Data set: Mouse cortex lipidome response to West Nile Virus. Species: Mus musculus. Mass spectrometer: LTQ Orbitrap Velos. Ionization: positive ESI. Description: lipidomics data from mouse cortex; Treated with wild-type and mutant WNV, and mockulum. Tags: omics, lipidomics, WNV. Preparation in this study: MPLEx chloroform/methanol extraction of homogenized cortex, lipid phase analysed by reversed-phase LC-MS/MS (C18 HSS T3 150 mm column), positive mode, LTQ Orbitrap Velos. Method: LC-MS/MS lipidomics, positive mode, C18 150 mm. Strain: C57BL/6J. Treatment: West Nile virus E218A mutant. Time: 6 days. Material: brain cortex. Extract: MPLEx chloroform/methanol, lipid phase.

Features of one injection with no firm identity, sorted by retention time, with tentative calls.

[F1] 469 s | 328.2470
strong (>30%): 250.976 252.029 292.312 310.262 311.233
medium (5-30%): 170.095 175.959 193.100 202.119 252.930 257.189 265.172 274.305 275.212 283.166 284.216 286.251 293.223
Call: Ion formula probably C18H34NO4+. Another ion of the same compound would help confirm this. Some main peaks are unassigned, so the spectrum may be mixed.

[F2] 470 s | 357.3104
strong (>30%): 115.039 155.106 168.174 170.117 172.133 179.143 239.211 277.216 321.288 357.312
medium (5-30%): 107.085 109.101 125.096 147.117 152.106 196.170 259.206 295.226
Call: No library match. Formula candidates: C20H41N2O3+, score 0.83. The first would be C20H40N2O3 as [M+H]+. Assuming C20H41N2O3+: fragments: 321.288 C20H37N2O+, 239.211 C14H27N2O+, 196.170 C12H22NO+, 179.143 C12H19O+, 172.133 C9H18NO2+, 170.117 C9H16NO2+, 168.174 C11H22N+, 155.106 C9H15O2+, 152.106 C9H14NO+, 147.117 C11H15+, 125.096 C8H13O+, 115.039 C5H7O3+, 109.101 C8H13+, 107.085 C8H11+.

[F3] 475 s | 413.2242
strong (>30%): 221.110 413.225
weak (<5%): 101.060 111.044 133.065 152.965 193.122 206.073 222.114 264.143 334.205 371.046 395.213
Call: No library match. Formula candidates: C24H33N2O2S+, score 0.55. The first would be C24H32N2O2S as [M+H]+. Assuming C24H33N2O2S+: fragment formulas: 221.110 C12H17N2S+, 193.122 C12H17O2+.

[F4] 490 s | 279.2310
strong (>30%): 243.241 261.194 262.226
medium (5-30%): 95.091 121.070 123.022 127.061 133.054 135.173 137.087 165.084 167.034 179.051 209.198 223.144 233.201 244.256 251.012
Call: Composition C18H31O2+; not identified further. A better scan would help confirm this. Some main peaks are unassigned, so the spectrum may be mixed.

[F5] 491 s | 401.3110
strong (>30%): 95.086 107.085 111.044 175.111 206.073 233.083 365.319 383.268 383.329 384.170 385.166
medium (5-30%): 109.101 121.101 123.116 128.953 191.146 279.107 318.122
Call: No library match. Formula: undetermined. Low-mass fragments fit 121.101 C9H13+, 111.044 C6H7O2+, 109.101 C8H13+, 107.085 C8H11+, 95.086 C7H11+.

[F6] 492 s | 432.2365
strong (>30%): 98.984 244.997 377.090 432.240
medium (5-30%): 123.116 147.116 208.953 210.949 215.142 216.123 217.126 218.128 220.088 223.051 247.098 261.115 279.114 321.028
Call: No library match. Formula: undetermined. Low-mass fragments fit 147.116 C11H15+, 123.116 C9H15+.

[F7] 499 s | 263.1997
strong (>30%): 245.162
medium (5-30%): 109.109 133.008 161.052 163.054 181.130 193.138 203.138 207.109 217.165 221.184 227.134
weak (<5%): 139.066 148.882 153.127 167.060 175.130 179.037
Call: Composition C17H27O2+; not identified further. A better scan would help confirm this. Some main peaks are unassigned, so the spectrum may be mixed.

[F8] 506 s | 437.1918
strong (>30%): 437.192 [precursor]
medium (5-30%): 98.984
weak (<5%): 97.101 [C7H13+] 128.953 212.945 303.120 [C15H20NaO5+] 411.457 418.379
Call: Ion formula probably C24H30NaO6+. Another ion of the same compound would help confirm this. Estimated probability 0.62.

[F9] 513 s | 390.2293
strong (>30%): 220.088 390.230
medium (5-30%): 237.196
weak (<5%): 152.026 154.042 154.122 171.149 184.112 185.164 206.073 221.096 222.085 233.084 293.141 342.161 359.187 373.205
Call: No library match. Formula candidates: C22H33ClN3O+, score 0.41. Low-mass fragments fit 154.122 C9H16NO+.

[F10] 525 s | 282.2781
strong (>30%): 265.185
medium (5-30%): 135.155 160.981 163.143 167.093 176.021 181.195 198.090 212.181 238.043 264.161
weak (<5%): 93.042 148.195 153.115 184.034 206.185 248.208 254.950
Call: Ion formula probably C18H36NO+. Some main peaks are unassigned, so the spectrum may be mixed.

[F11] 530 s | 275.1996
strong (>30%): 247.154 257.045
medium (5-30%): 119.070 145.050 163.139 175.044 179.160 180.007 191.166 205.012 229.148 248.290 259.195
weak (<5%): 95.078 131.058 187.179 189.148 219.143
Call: Composition C18H27O2+; not identified further. A better scan would help confirm this. Some main peaks are unassigned, so the spectrum may be mixed.

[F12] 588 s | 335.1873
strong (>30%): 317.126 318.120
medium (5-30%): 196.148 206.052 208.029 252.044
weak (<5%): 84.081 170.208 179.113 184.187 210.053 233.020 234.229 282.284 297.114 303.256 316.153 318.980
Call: Composition C19H28ClN2O+; not identified further. A better scan would help confirm this. Some main peaks are unassigned, so the spectrum may be mixed.

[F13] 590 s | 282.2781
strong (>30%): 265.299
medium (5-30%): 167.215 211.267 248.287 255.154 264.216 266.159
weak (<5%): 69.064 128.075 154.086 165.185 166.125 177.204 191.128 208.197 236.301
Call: Ion formula probably C18H36NO+. Some main peaks are unassigned, so the spectrum may be mixed.

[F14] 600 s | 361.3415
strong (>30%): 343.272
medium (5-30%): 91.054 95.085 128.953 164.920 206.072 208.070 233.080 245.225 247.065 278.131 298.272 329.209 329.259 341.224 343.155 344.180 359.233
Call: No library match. Formula: undetermined. Low-mass fragments fit 95.085 C7H11+, 91.054 C7H7+.

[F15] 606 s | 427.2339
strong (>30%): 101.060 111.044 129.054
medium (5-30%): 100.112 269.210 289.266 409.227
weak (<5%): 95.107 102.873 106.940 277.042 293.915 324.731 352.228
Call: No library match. Formula candidates: C19H41O6P2+, score 0.57. The first would be C19H40O6P2 as [M+H]+. Assuming C19H41O6P2+: fragments: 409.227 C19H39O5P2+, 269.210 C16H29O3+, 129.054 C6H9O3+, 111.044 C6H7O2+, 101.060 C5H9O2+.

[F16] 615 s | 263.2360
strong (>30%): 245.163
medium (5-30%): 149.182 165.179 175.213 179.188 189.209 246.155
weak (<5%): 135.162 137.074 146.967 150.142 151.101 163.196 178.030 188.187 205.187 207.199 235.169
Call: Composition C18H31O+; not identified further. A better scan would help confirm this. Some main peaks are unassigned, so the spectrum may be mixed.

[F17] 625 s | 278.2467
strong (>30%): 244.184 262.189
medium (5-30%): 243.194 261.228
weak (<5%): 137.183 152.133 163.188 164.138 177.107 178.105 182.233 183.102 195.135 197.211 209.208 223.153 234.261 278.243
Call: Composition C18H32NO+; not identified further. A better scan would help confirm this. Some main peaks are unassigned, so the spectrum may be mixed.

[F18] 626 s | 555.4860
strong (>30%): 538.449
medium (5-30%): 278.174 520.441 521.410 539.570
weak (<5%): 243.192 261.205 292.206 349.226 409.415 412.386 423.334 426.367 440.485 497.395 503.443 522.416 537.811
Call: Ion formula probably C36H63N2O2+. A better scan would help confirm this.

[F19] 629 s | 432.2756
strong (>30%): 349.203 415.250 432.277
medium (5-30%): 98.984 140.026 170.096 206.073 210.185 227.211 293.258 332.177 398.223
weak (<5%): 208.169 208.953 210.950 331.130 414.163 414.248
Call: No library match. Formula candidates: C25H39ClN3O+, score 0.41. Mass differences fit NH3 to 415.250. Low-mass fragments fit 170.096 C12H12N+.

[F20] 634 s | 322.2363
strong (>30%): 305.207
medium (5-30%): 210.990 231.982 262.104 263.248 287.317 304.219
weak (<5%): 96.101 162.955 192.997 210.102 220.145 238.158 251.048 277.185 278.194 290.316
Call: Ion formula probably C19H32NO3+.

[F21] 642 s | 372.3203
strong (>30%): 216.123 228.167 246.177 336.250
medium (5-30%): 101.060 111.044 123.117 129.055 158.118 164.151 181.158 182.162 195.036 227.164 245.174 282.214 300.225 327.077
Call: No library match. Formula: undetermined. Low-mass fragments fit 158.118 C8H16NO2+, 129.055 C6H9O3+, 123.117 C9H15+, 111.044 C6H7O2+, 101.060 C5H9O2+.

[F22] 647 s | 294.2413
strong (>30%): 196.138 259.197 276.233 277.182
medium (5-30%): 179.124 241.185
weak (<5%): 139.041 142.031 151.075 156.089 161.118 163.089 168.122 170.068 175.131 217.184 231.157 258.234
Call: Composition C18H32NO2+; not identified further. A better scan would help confirm this. Some main peaks are unassigned, so the spectrum may be mixed.

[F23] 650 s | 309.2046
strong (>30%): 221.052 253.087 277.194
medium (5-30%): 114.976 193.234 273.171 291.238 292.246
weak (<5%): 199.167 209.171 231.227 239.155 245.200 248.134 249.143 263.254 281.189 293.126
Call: Composition C18H29O4+; not identified further. A better scan would help confirm this. Some main peaks are unassigned, so the spectrum may be mixed.

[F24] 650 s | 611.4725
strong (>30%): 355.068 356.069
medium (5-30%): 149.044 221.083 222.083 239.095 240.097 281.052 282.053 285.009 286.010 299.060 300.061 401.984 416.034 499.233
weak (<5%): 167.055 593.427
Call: Likely siloxane background ion. Estimated probability 0.95.

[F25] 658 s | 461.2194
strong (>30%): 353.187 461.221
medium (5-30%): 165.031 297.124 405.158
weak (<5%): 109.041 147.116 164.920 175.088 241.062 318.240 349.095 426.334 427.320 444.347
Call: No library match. Formula candidates: C22H39O6P2+, score 0.33. Mass differences fit C4H8 to 405.158.
